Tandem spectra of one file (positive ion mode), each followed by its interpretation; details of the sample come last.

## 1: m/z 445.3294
97.1016[6.1] (C7H13+) | 115.0089[4.1] | 139.1485[10.3] (C10H19+) | 147.0656[5.6] (C6H11O4+) | 149.0231[100.0] (C8H5O3+) | 149.0451[9.7] | 159.0660[3.9] | 167.0347[6.5] (C8H7O4+) | 211.7619[4.8] | 341.0173[48.0] |
359.0287[32.2]
Call: Ion C28H45O4+, likely [M+H]+ of C28H44O4; structure open. Estimated probability 0.83. It comes off at 2590 s.
Chance of each structure for C28H44O4 [M+H]+: CCCCCCC=CCCOC(=O)c1ccccc1C(=O)OCCCCCCCCCC (in silico) 11%; something else 89%

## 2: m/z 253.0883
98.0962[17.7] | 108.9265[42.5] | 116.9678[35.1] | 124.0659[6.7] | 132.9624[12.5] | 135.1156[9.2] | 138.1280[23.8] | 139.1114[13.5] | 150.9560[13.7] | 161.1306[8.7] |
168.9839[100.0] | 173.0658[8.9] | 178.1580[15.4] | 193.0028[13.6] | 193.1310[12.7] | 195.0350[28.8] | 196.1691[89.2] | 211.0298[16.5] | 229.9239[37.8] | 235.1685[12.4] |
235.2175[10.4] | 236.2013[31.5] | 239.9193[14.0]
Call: Fragments with one fitting formula: 139.1114 C9H15O+. No confident formula. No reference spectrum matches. It comes off at 2620 s.

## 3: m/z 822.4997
270.1493[3.1] | 325.1635[7.1] (C17H25O6+) | 368.1623[27.2] (C23H23NNaO2+) | 382.1891[8.9] (C23H25N3NaO+) | 386.1909[19.8] | 548.3050[3.9] | 586.3842[100.0] | 588.3861[4.9] | 601.4984[4.2] (C42H65O2+) | 604.3962[44.8] |
765.6075[5.5] | 766.5706[35.4]
Call: Ion C48H69N3NaO7+, likely [M+Na]+ of C48H69N3O7; structure open. A better scan would help confirm this. Estimated probability 0.83. It comes off at 2586 s.
Chance of each structure for C48H69N3O7 [M+Na]+: CC(C)(C)c1cc(Cn2c(=O)n(Cc3cc(C(C)(C)C)c(O)c(C(C)(C)C)c3)c(=O)n(Cc3cc(C(C)(C)C)c(O)c(C(C)(C)CO)c3)c2=O)cc(C(C)(C)C)c1O (in silico) 5%; CC(C)(C)c1cc(Cn2c(=O)n(Cc3cc(C(C)(C)C)c(O)c(C(C)(C)C)c3)c(=O)n(C(O)c3cc(C(C)(C)C)c(O)c(C(C)(C)C)c3)c2=O)cc(C(C)(C)C)c1O (in silico) 3%; CC(C)(C)c1cc(Cn2c(=O)n(Cc3cc(C(C)(C)C)c(O)c(C(C)(C)C)c3)c(=O)n(Cc3cc(C(C)(C)C)c(O)c(C(C)(C)C)c3O)c2=O)cc(C(C)(C)C)c1O (in silico) 3%; something else 89%

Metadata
Source: Homo sapiens
MS platform: LTQ Orbitrap Velos
Preparation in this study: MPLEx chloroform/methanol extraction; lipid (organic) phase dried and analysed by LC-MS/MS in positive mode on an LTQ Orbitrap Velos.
This injection: material: Calu-3 2B4 cells; method: lipidomics, positive mode; treatment: MERS-CoV delta4b mutant infection; time: 3 hours
Project: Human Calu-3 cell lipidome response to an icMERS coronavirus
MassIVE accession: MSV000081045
